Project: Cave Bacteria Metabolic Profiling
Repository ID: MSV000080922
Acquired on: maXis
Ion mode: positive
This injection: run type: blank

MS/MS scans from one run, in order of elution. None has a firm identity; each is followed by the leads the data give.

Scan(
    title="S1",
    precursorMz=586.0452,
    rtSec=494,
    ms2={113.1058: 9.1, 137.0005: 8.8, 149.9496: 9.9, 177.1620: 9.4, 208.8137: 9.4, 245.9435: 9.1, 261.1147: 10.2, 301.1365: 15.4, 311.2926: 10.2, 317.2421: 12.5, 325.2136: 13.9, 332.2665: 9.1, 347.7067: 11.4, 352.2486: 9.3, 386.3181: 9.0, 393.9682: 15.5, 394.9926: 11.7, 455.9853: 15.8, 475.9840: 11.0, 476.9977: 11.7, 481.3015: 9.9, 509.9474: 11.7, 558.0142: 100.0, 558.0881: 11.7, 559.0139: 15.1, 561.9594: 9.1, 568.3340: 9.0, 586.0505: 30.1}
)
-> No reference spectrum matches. Formula: undetermined. Precursor loses C2H4 to 558.0142. By mass alone: 113.1058 C6H13N2+.

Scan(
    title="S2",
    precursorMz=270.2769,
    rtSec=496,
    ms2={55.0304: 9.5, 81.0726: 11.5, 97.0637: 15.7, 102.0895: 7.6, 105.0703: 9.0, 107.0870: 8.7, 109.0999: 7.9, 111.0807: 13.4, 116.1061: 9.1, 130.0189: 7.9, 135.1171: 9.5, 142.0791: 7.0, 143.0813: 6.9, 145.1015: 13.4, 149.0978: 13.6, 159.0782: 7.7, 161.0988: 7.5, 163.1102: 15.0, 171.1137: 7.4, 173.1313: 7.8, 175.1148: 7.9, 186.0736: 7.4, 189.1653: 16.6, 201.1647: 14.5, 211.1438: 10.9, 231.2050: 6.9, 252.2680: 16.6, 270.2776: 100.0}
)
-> Ion formula probably C17H36NO+. This scan alone may not settle the call.

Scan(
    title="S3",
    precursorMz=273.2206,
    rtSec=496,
    ms2={93.0727: 15.4, 97.0646: (35.1, "C6H9O+ (C13H20 lost)"), 105.0688: (19.0, "C8H9+ (C11H20O lost)"), 106.0869: 12.7, 109.0642: (12.1, "C7H9O+ (C12H20 lost)"), 111.0816: (19.5, "C7H11O+ (C12H18 lost)"), 119.0870: (12.2, "C9H11+ (C10H18O lost)"), 123.0808: (26.1, "C8H11O+ (C11H18 lost)"), 123.1171: (15.4, "C9H15+ (C10H14O lost)"), 131.0832: 11.0, 133.1026: (11.1, "C10H13+ (C9H16O lost)"), 135.0824: (14.7, "C9H11O+ (C10H18 lost)"), 135.1209: 11.1, 143.0845: (14.2, "C11H11+ (C8H18O lost)"), 145.1031: (26.6, "C11H13+ (C8H16O lost)"), 147.1167: (11.2, "C11H15+ (C8H14O lost)"), 149.0942: 20.1, 149.1276: 11.9, 161.0968: (16.7, "C11H13O+ (C8H16 lost)"), 162.1028: 27.7, 163.1111: (23.4, "C11H15O+ (C8H14 lost)"), 163.1465: (12.0, "C12H19+ (C7H10O lost)"), 171.1185: (18.4, "C13H15+ (C6H14O lost)"), 175.1125: (11.0, "C12H15O+ (C7H14 lost)"), 175.1511: 18.8, 201.1624: (44.9, "C15H21+ (C4H8O lost)"), 258.1966: 21.2, 273.2199: (100.0, "C19H29O+ (precursor)")}
)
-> Ion formula probably C19H29O+. Confidence 0.88.

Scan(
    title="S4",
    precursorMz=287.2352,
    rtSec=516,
    ms2={91.0542: (13.8, "C7H7+ (C13H24O lost)"), 105.0674: 16.2, 107.0859: (13.5, "C8H11+ (C12H20O lost)"), 109.1015: (17.9, "C8H13+ (C12H18O lost)"), 117.0696: (12.7, "C9H9+ (C11H22O lost)"), 119.0833: 22.0, 129.0659: 11.2, 131.0837: (11.3, "C10H11+ (C10H20O lost)"), 133.1030: (19.0, "C10H13+ (C10H18O lost)"), 135.0793: (15.8, "C9H11O+ (C11H20 lost)"), 135.1163: (11.7, "C10H15+ (C10H16O lost)"), 147.1171: (24.2, "C11H15+ (C9H16O lost)"), 157.1013: (13.0, "C12H13+ (C8H18O lost)"), 159.1150: 14.2, 161.1306: 24.8, 163.1126: (16.2, "C11H15O+ (C9H16 lost)"), 165.1258: (11.4, "C11H17O+ (C9H14 lost)"), 171.1160: (11.2, "C13H15+ (C7H16O lost)"), 175.1105: (14.3, "C12H15O+ (C8H16 lost)"), 175.1460: 11.4, 185.1312: (11.4, "C14H17+ (C6H14O lost)"), 187.1454: 26.1, 213.1630: (19.8, "C16H21+ (C4H10O lost)"), 227.1811: (11.6, "C17H23+ (C3H8O lost)"), 259.2040: (18.6, "C18H27O+ (C2H4 lost)"), 271.2402: 15.5, 285.2226: 20.8, 287.2353: (100.0, "C20H31O+ (precursor)")}
)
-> Composition C20H31O+; not identified further. This scan alone may not settle the call. Confidence 0.95.

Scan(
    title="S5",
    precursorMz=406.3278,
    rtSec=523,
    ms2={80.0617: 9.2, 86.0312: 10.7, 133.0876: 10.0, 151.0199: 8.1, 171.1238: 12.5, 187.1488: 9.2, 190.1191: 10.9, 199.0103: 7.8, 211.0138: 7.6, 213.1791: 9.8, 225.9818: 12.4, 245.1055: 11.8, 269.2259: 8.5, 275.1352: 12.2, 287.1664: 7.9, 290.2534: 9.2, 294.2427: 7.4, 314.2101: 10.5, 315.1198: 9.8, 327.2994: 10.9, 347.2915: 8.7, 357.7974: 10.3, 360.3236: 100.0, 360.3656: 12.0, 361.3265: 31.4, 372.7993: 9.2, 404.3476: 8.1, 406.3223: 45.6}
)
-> Ion formula probably C25H44NO3+. This scan alone may not settle the call.

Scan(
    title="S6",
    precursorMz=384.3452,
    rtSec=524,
    ms2={93.0699: (16.4, "C7H9+"), 95.0865: (23.8, "C7H11+"), 97.0641: (19.0, "C6H9O+"), 97.1030: (51.3, "C7H13+"), 100.0771: (31.4, "C5H10NO+"), 107.0862: (26.7, "C8H11+"), 111.0819: (26.7, "C7H11O+"), 114.0936: 18.0, 123.1162: (21.2, "C9H15+"), 125.0952: (16.7, "C8H13O+"), 125.1315: (19.3, "C9H17+"), 128.1077: (27.2, "C7H14NO+"), 135.1164: (53.2, "C10H15+"), 142.1219: (16.4, "C8H16NO+"), 149.1325: (30.8, "C11H17+"), 156.1390: (26.5, "C9H18NO+"), 163.1493: (17.3, "C12H19+"), 170.1512: 25.3, 195.1749: (26.9, "C13H23O+ (C10H23NO2 lost)"), 214.2532: (31.5, "C14H32N+ (C9H14O3 lost)"), 222.2265: 18.2, 280.2993: (20.5, "C19H38N+ (C4H8O3 lost)"), 303.3017: (51.9, "C22H39+ (CH7NO3 lost)"), 304.3073: 16.6, 321.3125: (48.1, "C22H41O+ (CH5NO2 lost)"), 338.3397: (93.0, "C22H44NO+ (CH2O2 lost)"), 339.3432: 20.6, 382.4362: 100.0}
)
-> Ion C23H46NO3+, likely [M+H]+ of C23H45NO3; structure open. Confidence 0.75.
Structure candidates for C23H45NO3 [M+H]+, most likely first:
- 23-amino-23-oxotricosanoic acid, NC(=O)CCCCCCCCCCCCCCCCCCCCCC(=O)O, p=0.26
- not listed, p=0.74

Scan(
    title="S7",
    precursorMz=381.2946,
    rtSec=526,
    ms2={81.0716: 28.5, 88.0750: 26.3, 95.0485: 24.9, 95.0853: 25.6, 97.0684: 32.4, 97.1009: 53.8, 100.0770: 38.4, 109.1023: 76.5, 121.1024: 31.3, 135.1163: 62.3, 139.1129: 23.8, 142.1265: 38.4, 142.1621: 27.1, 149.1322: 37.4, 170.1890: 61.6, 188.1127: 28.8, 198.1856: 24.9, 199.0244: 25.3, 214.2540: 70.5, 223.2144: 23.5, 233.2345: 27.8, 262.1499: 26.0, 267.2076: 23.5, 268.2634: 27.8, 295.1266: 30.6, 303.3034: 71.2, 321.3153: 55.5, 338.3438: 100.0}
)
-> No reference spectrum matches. Formula: undetermined. By mass alone: 170.1890 C11H24N+, 121.1024 C9H13+, 109.1023 C8H13+, 97.1009 C7H13+, 88.0750 C4H10NO+, 81.0716 C6H9+.

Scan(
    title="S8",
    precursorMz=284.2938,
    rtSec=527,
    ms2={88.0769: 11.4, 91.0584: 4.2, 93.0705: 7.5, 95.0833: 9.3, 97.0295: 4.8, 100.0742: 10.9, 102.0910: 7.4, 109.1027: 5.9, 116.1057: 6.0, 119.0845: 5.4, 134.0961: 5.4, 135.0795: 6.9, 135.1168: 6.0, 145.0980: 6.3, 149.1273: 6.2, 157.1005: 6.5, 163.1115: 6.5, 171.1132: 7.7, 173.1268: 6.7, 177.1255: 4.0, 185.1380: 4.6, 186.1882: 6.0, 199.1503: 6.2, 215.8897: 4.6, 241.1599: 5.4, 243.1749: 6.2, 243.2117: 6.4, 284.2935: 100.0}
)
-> Ion formula probably C18H38NO+.

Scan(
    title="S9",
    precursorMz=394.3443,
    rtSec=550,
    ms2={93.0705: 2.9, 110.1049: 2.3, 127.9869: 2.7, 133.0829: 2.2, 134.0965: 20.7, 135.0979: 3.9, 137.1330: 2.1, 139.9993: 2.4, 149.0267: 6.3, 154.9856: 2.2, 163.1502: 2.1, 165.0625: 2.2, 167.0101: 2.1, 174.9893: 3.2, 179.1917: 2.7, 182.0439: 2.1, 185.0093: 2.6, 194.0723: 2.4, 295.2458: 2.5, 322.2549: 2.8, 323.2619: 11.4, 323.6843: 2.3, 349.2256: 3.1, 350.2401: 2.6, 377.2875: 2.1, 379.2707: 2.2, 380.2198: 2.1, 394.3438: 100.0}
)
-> [M+H]+ of C28H43N, probably DODPA, CC(C)(C)CC(C)(C)c1ccc(Nc2ccc(C(C)(C)CC(C)(C)C)cc2)cc1.

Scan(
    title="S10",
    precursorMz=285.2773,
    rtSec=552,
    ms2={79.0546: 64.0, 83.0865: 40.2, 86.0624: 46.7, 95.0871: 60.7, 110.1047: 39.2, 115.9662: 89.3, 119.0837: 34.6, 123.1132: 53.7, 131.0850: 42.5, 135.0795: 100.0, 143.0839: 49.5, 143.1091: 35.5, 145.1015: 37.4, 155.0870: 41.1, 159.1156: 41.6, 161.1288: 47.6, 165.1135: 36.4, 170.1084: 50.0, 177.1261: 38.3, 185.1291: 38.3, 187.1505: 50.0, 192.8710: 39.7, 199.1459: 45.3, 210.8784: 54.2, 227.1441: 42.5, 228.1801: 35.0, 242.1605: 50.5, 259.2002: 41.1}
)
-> Ion formula probably C18H37O2+. This scan alone may not settle the call. Some main peaks are unassigned, so the spectrum may be mixed.

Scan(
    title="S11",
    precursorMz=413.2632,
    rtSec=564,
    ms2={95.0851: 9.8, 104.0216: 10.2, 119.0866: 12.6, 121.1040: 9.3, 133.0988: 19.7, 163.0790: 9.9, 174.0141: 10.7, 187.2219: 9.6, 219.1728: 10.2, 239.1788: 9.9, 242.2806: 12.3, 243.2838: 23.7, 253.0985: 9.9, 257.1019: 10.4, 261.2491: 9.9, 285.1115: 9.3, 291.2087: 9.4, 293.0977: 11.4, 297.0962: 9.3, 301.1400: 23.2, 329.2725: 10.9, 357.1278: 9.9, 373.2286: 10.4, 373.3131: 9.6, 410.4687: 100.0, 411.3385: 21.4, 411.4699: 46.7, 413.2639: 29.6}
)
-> Composition C24H38NaO4+; not identified further. This scan alone may not settle the call. Some main peaks are unassigned, so the spectrum may be mixed.

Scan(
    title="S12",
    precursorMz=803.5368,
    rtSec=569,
    ms2={105.0805: 4.3, 153.1203: 4.1, 178.1312: 4.9, 207.0275: 4.0, 246.8321: 7.7, 301.1414: 22.1, 321.2354: 5.8, 337.1040: 6.0, 351.2533: 5.4, 356.2080: 4.4, 381.2549: 4.3, 398.9679: 4.6, 413.2640: 100.0, 413.9309: 4.3, 414.1129: 4.0, 414.2667: 26.1, 416.7179: 4.8, 427.1473: 5.4, 431.2906: 4.0, 522.6920: 4.1, 544.0326: 4.0, 551.5107: (4.4, "C37H68NaO+"), 735.9628: 6.0}
)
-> Ion formula probably C48H76NaO8+. This scan alone may not settle the call. Confidence 0.82.

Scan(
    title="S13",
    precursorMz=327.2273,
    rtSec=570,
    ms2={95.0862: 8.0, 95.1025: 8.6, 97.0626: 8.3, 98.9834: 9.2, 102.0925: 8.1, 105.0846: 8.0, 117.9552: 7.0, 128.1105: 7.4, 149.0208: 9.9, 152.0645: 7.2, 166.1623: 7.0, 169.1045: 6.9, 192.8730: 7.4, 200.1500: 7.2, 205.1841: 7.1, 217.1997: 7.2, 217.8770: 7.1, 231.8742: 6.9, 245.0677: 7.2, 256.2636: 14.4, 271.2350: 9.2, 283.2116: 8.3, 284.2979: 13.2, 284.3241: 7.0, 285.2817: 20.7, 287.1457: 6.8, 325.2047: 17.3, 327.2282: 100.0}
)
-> Ion formula probably C20H32NaO2+. Another ion of the same compound would help confirm this.

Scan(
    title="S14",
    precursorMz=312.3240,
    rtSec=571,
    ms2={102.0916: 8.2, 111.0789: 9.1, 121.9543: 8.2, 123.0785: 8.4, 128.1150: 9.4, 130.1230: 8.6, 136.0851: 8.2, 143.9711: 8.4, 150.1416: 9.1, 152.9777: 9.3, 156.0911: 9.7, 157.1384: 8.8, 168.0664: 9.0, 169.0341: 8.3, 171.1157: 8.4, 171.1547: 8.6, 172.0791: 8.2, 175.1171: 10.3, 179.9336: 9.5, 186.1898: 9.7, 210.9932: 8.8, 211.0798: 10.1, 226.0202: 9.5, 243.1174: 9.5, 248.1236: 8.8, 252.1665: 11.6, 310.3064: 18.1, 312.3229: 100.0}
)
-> Ion formula probably C20H42NO+. This scan alone may not settle the call.

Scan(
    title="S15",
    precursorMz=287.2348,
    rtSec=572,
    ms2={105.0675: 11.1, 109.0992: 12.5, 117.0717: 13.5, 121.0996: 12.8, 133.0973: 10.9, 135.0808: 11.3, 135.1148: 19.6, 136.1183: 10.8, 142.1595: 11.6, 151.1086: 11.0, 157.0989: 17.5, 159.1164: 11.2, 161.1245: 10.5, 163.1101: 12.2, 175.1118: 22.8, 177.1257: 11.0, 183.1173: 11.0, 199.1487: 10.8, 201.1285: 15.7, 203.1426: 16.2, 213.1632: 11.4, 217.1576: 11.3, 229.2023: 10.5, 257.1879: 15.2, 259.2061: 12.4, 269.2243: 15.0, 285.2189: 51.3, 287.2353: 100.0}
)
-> Ion formula probably C20H31O+.

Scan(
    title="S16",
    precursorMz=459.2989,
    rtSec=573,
    ms2={61.0679: 4.5, 119.0844: (12.4, "C9H11+"), 137.0080: 7.6, 147.1207: 7.7, 155.0154: 6.1, 172.0087: 5.3, 201.1609: 5.3, 205.9764: 6.7, 224.0492: 5.7, 235.0502: (87.3, "C12H12O3P+"), 235.0884: 10.4, 235.8886: 5.7, 236.0567: 16.4, 237.0562: 5.4, 239.1050: 5.1, 253.0605: 4.8, 291.1139: (100.0, "C16H20O3P+ (C12H24 lost)"), 292.1153: 20.7, 347.1747: (85.7, "C20H28O3P+ (C8H16 lost)"), 347.3205: 4.9, 348.1793: 25.7, 349.1843: 5.8, 403.2378: (13.2, "C24H36O3P+ (C4H8 lost)"), 404.2395: 6.5, 414.2383: 5.0, 415.3557: 6.1, 457.3530: 8.2, 457.4207: 5.4}
)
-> Ion C28H44O3P+, likely [M+H]+ of C28H43O3P; structure open. Class: Benzene and substituted derivatives. Confidence 0.87.
Structure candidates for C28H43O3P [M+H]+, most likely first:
- bis(2,4-ditert-butylphenyl) hydrogen phosphite, CC(C)(C)c1ccc(OP(O)Oc2ccc(C(C)(C)C)cc2C(C)(C)C)c(C(C)(C)C)c1, p=0.49
- bis(3,5-ditert-butylphenyl) hydrogen phosphite, CC(C)(C)c1cc(OP(O)Oc2cc(C(C)(C)C)cc(C(C)(C)C)c2)cc(C(C)(C)C)c1, p=0.03
- bis(3,4-ditert-butylphenyl) hydrogen phosphite, CC(C)(C)c1ccc(OP(O)Oc2ccc(C(C)(C)C)c(C(C)(C)C)c2)cc1C(C)(C)C, p=0.03
- not listed, p=0.45

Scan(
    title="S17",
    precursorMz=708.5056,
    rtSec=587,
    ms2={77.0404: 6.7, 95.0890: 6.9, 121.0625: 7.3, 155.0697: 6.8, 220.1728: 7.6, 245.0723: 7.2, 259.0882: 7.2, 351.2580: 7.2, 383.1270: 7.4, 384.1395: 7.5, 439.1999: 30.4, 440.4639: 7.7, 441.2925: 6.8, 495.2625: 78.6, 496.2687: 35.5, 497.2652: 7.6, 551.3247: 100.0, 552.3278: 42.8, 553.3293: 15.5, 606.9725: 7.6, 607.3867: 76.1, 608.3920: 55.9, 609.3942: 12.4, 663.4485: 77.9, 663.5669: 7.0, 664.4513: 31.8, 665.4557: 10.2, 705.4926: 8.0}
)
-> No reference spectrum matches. Candidate ion formulas, none certain: C40H70NO9+ (score 0.35, explains 89%). Precursor loses C2H7N to 663.4485.

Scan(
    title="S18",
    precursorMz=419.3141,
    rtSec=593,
    ms2={95.0864: (10.0, "C7H11+"), 96.0898: 9.4, 97.1029: (11.2, "C7H13+"), 116.0695: 6.6, 145.0607: 7.5, 148.0905: 8.3, 149.0228: (100.0, "C8H5O3+"), 163.1424: 6.7, 167.0320: 6.9, 175.1065: 7.7, 177.0875: 7.3, 179.1381: 6.4, 180.9839: 7.7, 185.0984: (7.0, "C13H13O+"), 201.1552: 7.4, 203.0400: 6.8, 213.1323: 7.1, 221.0631: 6.7, 225.0292: 6.9, 239.1757: 7.0, 259.2161: 7.8, 321.1394: 7.5, 327.1154: 7.3, 332.2114: 6.7, 352.6611: 7.1, 417.1994: 7.0, 417.3065: 7.8, 417.3711: 7.8}
)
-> Ion formula probably C26H43O4+. Confidence 0.65.

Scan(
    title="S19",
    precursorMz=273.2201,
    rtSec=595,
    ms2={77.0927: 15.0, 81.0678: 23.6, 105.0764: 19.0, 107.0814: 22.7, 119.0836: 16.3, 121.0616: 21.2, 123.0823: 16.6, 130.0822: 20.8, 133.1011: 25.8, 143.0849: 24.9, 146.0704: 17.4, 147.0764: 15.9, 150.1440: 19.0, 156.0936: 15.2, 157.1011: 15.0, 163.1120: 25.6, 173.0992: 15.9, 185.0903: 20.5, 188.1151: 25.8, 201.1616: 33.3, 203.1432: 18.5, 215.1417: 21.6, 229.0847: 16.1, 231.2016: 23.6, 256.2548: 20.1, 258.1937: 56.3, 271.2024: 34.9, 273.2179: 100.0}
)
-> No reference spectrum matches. Formula: undetermined. By mass alone: 123.0823 C8H11O+.
